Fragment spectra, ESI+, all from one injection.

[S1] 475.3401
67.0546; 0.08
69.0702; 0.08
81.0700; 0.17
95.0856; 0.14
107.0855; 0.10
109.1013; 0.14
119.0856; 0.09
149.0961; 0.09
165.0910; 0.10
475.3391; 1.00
C27H48NaO5+; most likely C27H48O5 as [M+Na]+. No structure assigned. Observed at 4.4 min.
Peak formulas, by exact mass: 67.0546 = C5H7+ | 69.0702 = C5H9+ | 81.0700 = C6H9+ | 95.0856 = C7H11+ | 107.0855 = C8H11+ | 109.1013 = C8H13+ | 119.0856 = C9H11+ | 149.0961 = C10H13O+ | 165.0910 = C10H13O2+ | 475.3391 = C27H48NaO5+ precursor

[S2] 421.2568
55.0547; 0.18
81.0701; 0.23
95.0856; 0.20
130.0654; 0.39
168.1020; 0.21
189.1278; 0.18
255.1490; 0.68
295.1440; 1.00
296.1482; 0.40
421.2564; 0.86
Tentative composition C22H38NaO6+. Another ion of the same compound would help confirm this. Observed at 4.4 min.

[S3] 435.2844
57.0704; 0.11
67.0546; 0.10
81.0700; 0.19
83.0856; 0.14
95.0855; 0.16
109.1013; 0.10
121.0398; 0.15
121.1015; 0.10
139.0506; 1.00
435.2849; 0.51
C24H39N2O5+; most likely C24H38N2O5 as [M+H]+. No structure assigned. Observed at 4.4 min.
Peak formulas, by exact mass: 57.0704 = C4H9+ | 67.0546 = C5H7+ | 81.0700 = C6H9+ | 83.0856 = C6H11+ | 95.0855 = C7H11+ | 109.1013 = C8H13+ | 121.0398 = C6H5N2O+ | 121.1015 = C9H13+ | 139.0506 = C6H7N2O2+ | 435.2849 = C24H39N2O5+ precursor

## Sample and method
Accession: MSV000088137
